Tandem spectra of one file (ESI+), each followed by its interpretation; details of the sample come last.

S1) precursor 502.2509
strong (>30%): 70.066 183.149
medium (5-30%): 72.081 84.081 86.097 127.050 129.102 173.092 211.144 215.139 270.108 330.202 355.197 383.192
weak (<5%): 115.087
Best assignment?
Ion formula probably C21H36N5O9+. This scan alone may not settle the call. Eluted at 7.5 min.
Fragment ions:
- 383.192: C17H27N4O6+
- 330.202: C15H28N3O5+
- 270.108: C11H16N3O5+
- 215.139: C10H19N2O3+
- 211.144: C11H19N2O2+
- 183.149: C10H19N2O+
- 173.092: C7H13N2O3+
- 129.102: C6H13N2O+
- 127.050: C5H7N2O2+
- 115.087: C5H11N2O+
- 86.097: C5H12N+
- 84.081: C5H10N+
- 72.081: C4H10N+
- 70.066: C4H8N+

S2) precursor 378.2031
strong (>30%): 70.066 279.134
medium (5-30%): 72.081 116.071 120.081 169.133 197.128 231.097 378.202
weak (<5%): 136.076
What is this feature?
Ion formula probably C19H28N3O5+. This scan alone may not settle the call. Eluted at 7.7 min.
Fragment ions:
- 378.202: precursor
- 279.134: C14H19N2O4+ loss of C5H9NO
- 231.097: C9H15N2O5+
- 197.128: C10H17N2O2+
- 169.133: C9H17N2O+
- 136.076: C8H10NO+
- 120.081: C8H10N+
- 116.071: C5H10NO2+
- 72.081: C4H10N+
- 70.066: C4H8N+
Candidates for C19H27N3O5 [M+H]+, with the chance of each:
- Val-Tyr-Pro, CC(C)C(N)C(=O)NC(Cc1ccc(O)cc1)C(=O)N1CCCC1C(=O)O 0.15
- Tyr-Val-Pro, CC(C)C(NC(=O)C(N)Cc1ccc(O)cc1)C(=O)N1CCCC1C(=O)O 0.11
- not listed 0.74

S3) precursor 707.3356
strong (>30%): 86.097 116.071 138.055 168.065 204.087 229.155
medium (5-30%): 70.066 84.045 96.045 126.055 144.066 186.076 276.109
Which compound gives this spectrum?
Ion C30H51N4O15+, likely [M+H]+ of C30H50N4O15; structure open. Eluted at 7.2 min.
Fragment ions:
- 229.155: C11H21N2O3+
- 204.087: C8H14NO5+
- 186.076: C8H12NO4+
- 168.065: C8H10NO3+
- 144.066: C6H10NO3+
- 138.055: C7H8NO2+
- 126.055: C6H8NO2+
- 116.071: C5H10NO2+
- 96.045: C5H6NO+
- 86.097: C5H12N+
- 84.045: C4H6NO+
- 70.066: C4H8N+

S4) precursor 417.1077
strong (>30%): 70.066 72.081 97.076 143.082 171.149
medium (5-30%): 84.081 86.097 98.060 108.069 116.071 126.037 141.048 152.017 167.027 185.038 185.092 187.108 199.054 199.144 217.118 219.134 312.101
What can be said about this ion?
Tentatively O-Carbamoyl-deacetylcephalosporin C, NC(=O)OCC1=C(C(=O)O)N2C(=O)C(NC(=O)CCCC(N)C(=O)O)C2SC1 or a related isomer (C15H20N4O8S, [M+H]+). Eluted at 7.5 min.
Fragment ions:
- 312.101: C13H18N3O4S+
- 217.118: C9H17N2O4+
- 199.054: C8H11N2O2S+
- 187.108: C8H15N2O3+
- 185.092: C8H13N2O3+
- 167.027: C7H7N2OS+
- 152.017: C7H6NOS+
- 143.082: C6H11N2O2+
- 141.048: C6H9N2S+
- 126.037: C6H8NS+
- 116.071: C5H10NO2+
- 108.069: C6H8N2+•
- 98.060: C5H8NO+
- 97.076: C5H9N2+
- 86.097: C5H12N+
- 84.081: C5H10N+
- 72.081: C4H10N+
- 70.066: C4H8N+
Candidates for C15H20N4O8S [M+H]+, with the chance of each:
- O-Carbamoyl-deacetylcephalosporin C, NC(=O)OCC1=C(C(=O)O)N2C(=O)C(NC(=O)CCCC(N)C(=O)O)C2SC1 0.41
- not listed 0.59

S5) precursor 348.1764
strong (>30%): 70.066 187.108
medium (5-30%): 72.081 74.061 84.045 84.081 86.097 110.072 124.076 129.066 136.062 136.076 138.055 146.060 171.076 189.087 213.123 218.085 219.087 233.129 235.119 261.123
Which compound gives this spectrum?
Ion formula probably C14H26N3O7+. Eluted at 7.1 min.
Fragment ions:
- 235.119: C10H19O6+
- 233.129: C13H17N2O2+
- 219.087: C9H15O6+
- 213.123: C10H17N2O3+
- 189.087: C7H13N2O4+
- 187.108: C8H15N2O3+
- 171.076: C7H11N2O3+
- 146.060: C9H8NO+
- 138.055: C7H8NO2+
- 136.076: C8H10NO+
- 129.066: C5H9N2O2+
- 124.076: C7H10NO+
- 110.072: C5H8N3+
- 86.097: C5H12N+
- 84.081: C5H10N+
- 84.045: C4H6NO+
- 74.061: C3H8NO+
- 72.081: C4H10N+
- 70.066: C4H8N+

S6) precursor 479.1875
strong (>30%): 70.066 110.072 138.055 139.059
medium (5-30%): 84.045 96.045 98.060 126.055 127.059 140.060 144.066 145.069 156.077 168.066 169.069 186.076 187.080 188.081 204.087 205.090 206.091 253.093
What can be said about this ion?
Ion C19H31N2O12+, likely [M+H]+ of C19H30N2O12; structure open. Eluted at 7.3 min.
Fragment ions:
- 253.093: C9H17O8+
- 204.087: C8H14NO5+
- 186.076: C8H12NO4+
- 168.066: C8H10NO3+
- 144.066: C6H10NO3+
- 138.055: C7H8NO2+
- 126.055: C6H8NO2+
- 98.060: C5H8NO+
- 96.045: C5H6NO+
- 84.045: C4H6NO+
- 70.066: C4H8N+

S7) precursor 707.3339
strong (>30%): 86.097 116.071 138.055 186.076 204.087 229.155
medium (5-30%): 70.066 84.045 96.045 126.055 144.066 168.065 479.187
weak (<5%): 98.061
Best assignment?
Ion C30H51N4O15+, likely [M+H]+ of C30H50N4O15; structure open. Eluted at 7.2 min.
Fragment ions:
- 479.187: C19H31N2O12+
- 229.155: C11H21N2O3+
- 204.087: C8H14NO5+
- 186.076: C8H12NO4+
- 168.065: C8H10NO3+
- 144.066: C6H10NO3+
- 138.055: C7H8NO2+
- 126.055: C6H8NO2+
- 116.071: C5H10NO2+
- 98.061: C5H8NO+
- 96.045: C5H6NO+
- 86.097: C5H12N+
- 84.045: C4H6NO+
- 70.066: C4H8N+

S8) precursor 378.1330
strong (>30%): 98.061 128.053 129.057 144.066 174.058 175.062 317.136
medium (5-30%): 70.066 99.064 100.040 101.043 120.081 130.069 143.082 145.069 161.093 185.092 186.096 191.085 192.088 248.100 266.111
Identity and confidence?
Ion formula probably C14H24N3O7S+. Eluted at 6.9 min.
Fragment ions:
- 317.136: C13H21N2O7+ loss of CH3NS
- 191.085: C7H15N2O2S+
- 186.096: C9H16NOS+
- 185.092: C8H13N2O3+
- 174.058: C7H12NO2S+
- 161.093: C6H13N2O3+
- 145.069: C7H13OS+
- 144.066: C6H10NO3+
- 143.082: C6H11N2O2+
- 130.069: C6H12NS+
- 129.057: C9H7N+•
- 128.053: C6H10NS+
- 120.081: C8H10N+
- 100.040: C4H6NO2+
- 98.061: C5H8NO+
- 70.066: C4H8N+

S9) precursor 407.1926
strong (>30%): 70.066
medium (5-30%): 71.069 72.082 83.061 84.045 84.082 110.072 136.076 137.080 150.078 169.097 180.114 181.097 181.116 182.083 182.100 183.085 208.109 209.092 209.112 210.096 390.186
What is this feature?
Tentatively Gln-Pro-Tyr, NC(=O)CCC(N)C(=O)N1CCCC1C(=O)NC(Cc1ccc(O)cc1)C(=O)O or a related isomer (C19H26N4O6, [M+H]+). Eluted at 7.2 min.
Fragment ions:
- 209.092: C10H13N2O3+
- 208.109: C10H14N3O2+
- 181.097: C9H13N2O2+
- 180.114: C9H14N3O+
- 169.097: C8H13N2O2+
- 136.076: C8H10NO+
- 110.072: C5H8N3+
- 84.082: C5H10N+
- 84.045: C4H6NO+
- 83.061: C4H7N2+
- 72.082: C4H10N+
- 70.066: C4H8N+
Candidates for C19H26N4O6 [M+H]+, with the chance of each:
- Gln-Pro-Tyr, NC(=O)CCC(N)C(=O)N1CCCC1C(=O)NC(Cc1ccc(O)cc1)C(=O)O 0.20
- not listed 0.80

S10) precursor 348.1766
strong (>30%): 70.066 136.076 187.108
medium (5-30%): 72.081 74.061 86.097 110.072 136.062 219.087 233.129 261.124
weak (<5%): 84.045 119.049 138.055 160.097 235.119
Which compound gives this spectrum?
Ion formula probably C14H26N3O7+. Eluted at 7.0 min.
Fragment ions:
- 233.129: C13H17N2O2+
- 219.087: C9H15O6+
- 187.108: C8H15N2O3+
- 160.097: C7H14NO3+
- 138.055: C7H8NO2+
- 136.076: C8H10NO+
- 119.049: C8H7O+
- 110.072: C5H8N3+
- 86.097: C5H12N+
- 84.045: C4H6NO+
- 74.061: C3H8NO+
- 72.081: C4H10N+
- 70.066: C4H8N+

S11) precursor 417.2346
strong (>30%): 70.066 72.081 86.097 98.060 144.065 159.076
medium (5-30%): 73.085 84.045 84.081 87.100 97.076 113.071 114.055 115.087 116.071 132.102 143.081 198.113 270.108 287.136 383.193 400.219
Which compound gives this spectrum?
Ion formula probably C18H33N4O7+. The call may need more than this one scan. Eluted at 7.8 min.
Fragment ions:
- 383.193: C17H27N4O6+ loss of CH6O
- 287.136: C11H19N4O5+
- 270.108: C11H16N3O5+
- 198.113: C10H16NO3+
- 159.076: C6H11N2O3+
- 144.065: C6H10NO3+
- 143.081: C6H11N2O2+
- 132.102: C6H14NO2+
- 116.071: C5H10NO2+
- 115.087: C5H11N2O+
- 114.055: C5H8NO2+
- 113.071: C5H9N2O+
- 98.060: C5H8NO+
- 97.076: C5H9N2+
- 86.097: C5H12N+
- 84.081: C5H10N+
- 84.045: C4H6NO+
- 72.081: C4H10N+
- 70.066: C4H8N+

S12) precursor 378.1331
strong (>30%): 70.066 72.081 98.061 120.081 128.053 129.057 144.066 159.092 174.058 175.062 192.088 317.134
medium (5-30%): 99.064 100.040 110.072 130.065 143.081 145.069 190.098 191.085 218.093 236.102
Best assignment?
Ion formula probably C14H24N3O7S+. Eluted at 7.1 min.
Fragment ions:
- 317.134: C13H21N2O7+ loss of CH3NS
- 236.102: C11H14N3O3+
- 218.093: C11H12N3O2+
- 191.085: C7H15N2O2S+
- 190.098: C10H12N3O+
- 174.058: C7H12NO2S+
- 159.092: C10H11N2+
- 145.069: C7H13OS+
- 144.066: C6H10NO3+
- 143.081: C6H11N2O2+
- 130.065: C9H8N+
- 129.057: C9H7N+•
- 128.053: C6H10NS+
- 120.081: C8H10N+
- 110.072: C5H8N3+
- 100.040: C4H6NO2+
- 98.061: C5H8NO+
- 72.081: C4H10N+
- 70.066: C4H8N+

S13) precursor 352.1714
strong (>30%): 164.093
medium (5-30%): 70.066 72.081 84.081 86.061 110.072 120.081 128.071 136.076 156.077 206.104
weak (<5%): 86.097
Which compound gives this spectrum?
Fragments with one fitting formula: 164.093 C7H10N5+, 156.077 C6H10N3O2+, 136.076 C8H10NO+, 128.071 C6H10NO2+, 120.081 C8H10N+, 110.072 C5H8N3+, 86.061 C4H8NO+, 84.081 C5H10N+. No confident formula. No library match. Eluted at 7.4 min.

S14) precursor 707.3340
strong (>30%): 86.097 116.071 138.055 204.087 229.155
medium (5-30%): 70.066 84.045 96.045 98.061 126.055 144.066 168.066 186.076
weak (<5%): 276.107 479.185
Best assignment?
Ion C30H51N4O15+, likely [M+H]+ of C30H50N4O15; structure open. Eluted at 7.3 min.
Fragment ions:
- 276.107: C11H18NO7+
- 229.155: C11H21N2O3+
- 204.087: C8H14NO5+
- 186.076: C8H12NO4+
- 168.066: C8H10NO3+
- 144.066: C6H10NO3+
- 138.055: C7H8NO2+
- 126.055: C6H8NO2+
- 116.071: C5H10NO2+
- 98.061: C5H8NO+
- 96.045: C5H6NO+
- 86.097: C5H12N+
- 84.045: C4H6NO+
- 70.066: C4H8N+

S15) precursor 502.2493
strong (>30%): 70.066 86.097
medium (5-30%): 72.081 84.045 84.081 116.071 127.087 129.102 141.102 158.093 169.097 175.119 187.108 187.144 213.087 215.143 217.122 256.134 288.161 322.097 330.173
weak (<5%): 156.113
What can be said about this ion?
Ion formula probably C21H36N5O9+. This scan alone may not settle the call. Eluted at 7.4 min.
Fragment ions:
- 256.134: C16H18NO2+
- 217.122: C14H17O2+
- 215.143: C15H19O+
- 213.087: C9H13N2O4+
- 187.144: C9H19N2O2+
- 187.108: C8H15N2O3+
- 175.119: C6H15N4O2+
- 169.097: C8H13N2O2+
- 158.093: C6H12N3O2+
- 156.113: C7H14N3O+
- 141.102: C7H13N2O+
- 129.102: C6H13N2O+
- 127.087: C6H11N2O+
- 116.071: C5H10NO2+
- 86.097: C5H12N+
- 84.081: C5H10N+
- 84.045: C4H6NO+
- 72.081: C4H10N+
- 70.066: C4H8N+

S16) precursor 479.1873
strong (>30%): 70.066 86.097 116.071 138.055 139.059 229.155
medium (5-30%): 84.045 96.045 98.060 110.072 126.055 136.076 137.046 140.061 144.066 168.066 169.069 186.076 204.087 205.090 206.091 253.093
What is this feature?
Ion C19H31N2O12+, likely [M+H]+ of C19H30N2O12; structure open. Eluted at 7.0 min.
Fragment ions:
- 253.093: C9H17O8+
- 229.155: C11H21N2O3+
- 204.087: C8H14NO5+
- 186.076: C8H12NO4+
- 168.066: C8H10NO3+
- 144.066: C6H10NO3+
- 138.055: C7H8NO2+
- 136.076: C8H10NO+
- 126.055: C6H8NO2+
- 116.071: C5H10NO2+
- 98.060: C5H8NO+
- 96.045: C5H6NO+
- 86.097: C5H12N+
- 84.045: C4H6NO+
- 70.066: C4H8N+

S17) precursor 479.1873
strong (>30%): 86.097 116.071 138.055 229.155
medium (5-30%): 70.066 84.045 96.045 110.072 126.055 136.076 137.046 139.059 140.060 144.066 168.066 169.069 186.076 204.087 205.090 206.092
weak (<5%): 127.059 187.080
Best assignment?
Ion formula probably C19H31N2O12+. Eluted at 7.2 min.
Fragment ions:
- 229.155: C11H21N2O3+
- 204.087: C8H14NO5+
- 186.076: C8H12NO4+
- 168.066: C8H10NO3+
- 144.066: C6H10NO3+
- 138.055: C7H8NO2+
- 136.076: C8H10NO+
- 126.055: C6H8NO2+
- 116.071: C5H10NO2+
- 96.045: C5H6NO+
- 86.097: C5H12N+
- 84.045: C4H6NO+
- 70.066: C4H8N+

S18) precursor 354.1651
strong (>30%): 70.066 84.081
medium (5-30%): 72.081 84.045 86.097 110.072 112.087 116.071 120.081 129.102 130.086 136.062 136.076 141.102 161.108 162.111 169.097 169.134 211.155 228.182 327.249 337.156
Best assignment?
Ion C16H24N3O6+, likely [M+H]+ of C16H23N3O6; structure open. This scan alone may not settle the call. Eluted at 7.3 min.
Fragment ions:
- 169.134: C9H17N2O+
- 169.097: C8H13N2O2+
- 161.108: C10H13N2+
- 141.102: C7H13N2O+
- 136.076: C8H10NO+
- 130.086: C6H12NO2+
- 129.102: C6H13N2O+
- 120.081: C8H10N+
- 116.071: C5H10NO2+
- 112.087: C5H10N3+
- 110.072: C5H8N3+
- 86.097: C5H12N+
- 84.081: C5H10N+
- 84.045: C4H6NO+
- 72.081: C4H10N+
- 70.066: C4H8N+

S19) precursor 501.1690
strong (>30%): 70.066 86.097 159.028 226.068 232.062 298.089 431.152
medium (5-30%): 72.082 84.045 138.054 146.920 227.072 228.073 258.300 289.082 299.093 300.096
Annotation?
[M+Na]+ of C19H30N2O12; best candidate, uncertain: (NAG)(anNAM)-None, CC(=O)NC1C(OC2C3COC(O3)C(NC(C)=O)C2OC(C)C(=O)O)OC(CO)C(O)C1O. Eluted at 7.1 min.
Fragment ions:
- 431.152: C17H28NaO11+ loss of C2H2N2O
- 300.096: C12H16N2O7+•
- 298.089: C11H17NNaO7+
- 226.068: C8H13NNaO5+
- 138.054: C7H8NO2+
- 86.097: C5H12N+
- 84.045: C4H6NO+
- 72.082: C4H10N+
- 70.066: C4H8N+
Candidates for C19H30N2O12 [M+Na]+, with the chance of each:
- (NAG)(anNAM)-None, CC(=O)NC1C(OC2C3COC(O3)C(NC(C)=O)C2OC(C)C(=O)O)OC(CO)C(O)C1O 0.68
- not listed 0.32

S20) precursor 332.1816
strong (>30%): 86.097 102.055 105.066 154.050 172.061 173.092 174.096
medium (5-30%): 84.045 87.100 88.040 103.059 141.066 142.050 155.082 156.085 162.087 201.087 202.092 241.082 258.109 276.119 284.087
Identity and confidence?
Ion C14H26N3O6+, likely [M+H]+ of C14H25N3O6; structure open. Eluted at 7.0 min.
Fragment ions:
- 276.119: C10H18N3O6+ loss of C4H8
- 258.109: C10H16N3O5+ loss of C4H10O
- 201.087: C8H13N2O4+
- 173.092: C7H13N2O3+
- 172.061: C7H10NO4+
- 162.087: C5H12N3O3+
- 155.082: C7H11N2O2+
- 154.050: C7H8NO3+
- 142.050: C6H8NO3+
- 141.066: C6H9N2O2+
- 105.066: C3H9N2O2+
- 102.055: C4H8NO2+
- 88.040: C3H6NO2+
- 86.097: C5H12N+
- 84.045: C4H6NO+

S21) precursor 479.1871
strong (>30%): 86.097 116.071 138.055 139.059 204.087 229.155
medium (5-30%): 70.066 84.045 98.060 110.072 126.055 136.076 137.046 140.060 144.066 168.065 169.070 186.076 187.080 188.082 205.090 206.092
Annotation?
Ion formula probably C19H31N2O12+. Eluted at 7.1 min.
Fragment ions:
- 229.155: C11H21N2O3+
- 204.087: C8H14NO5+
- 186.076: C8H12NO4+
- 168.065: C8H10NO3+
- 144.066: C6H10NO3+
- 138.055: C7H8NO2+
- 136.076: C8H10NO+
- 126.055: C6H8NO2+
- 116.071: C5H10NO2+
- 98.060: C5H8NO+
- 86.097: C5H12N+
- 84.045: C4H6NO+
- 70.066: C4H8N+

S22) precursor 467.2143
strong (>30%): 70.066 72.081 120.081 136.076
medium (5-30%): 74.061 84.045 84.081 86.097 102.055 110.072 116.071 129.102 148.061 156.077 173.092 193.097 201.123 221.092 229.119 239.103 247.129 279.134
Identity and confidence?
Fragments with one fitting formula: 173.092 C7H13N2O3+, 156.077 C6H10N3O2+, 148.061 C5H10NO4+, 136.076 C8H10NO+, 129.102 C6H13N2O+, 120.081 C8H10N+, 116.071 C5H10NO2+, 110.072 C5H8N3+, 102.055 C4H8NO2+, 86.097 C5H12N+, 84.081 C5H10N+, 84.045 C4H6NO+. Commonly read as 136.076 (tyrosine immonium), 120.081 (phenylalanine immonium), 110.072 (histidine immonium), though other structures fit. No confident formula. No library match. Eluted at 7.5 min.

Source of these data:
Species: Streptomyces clavuligerus
Acquired on: Q Exactive
Extract: methanol
Genotype: nocE overexpression
Dataset: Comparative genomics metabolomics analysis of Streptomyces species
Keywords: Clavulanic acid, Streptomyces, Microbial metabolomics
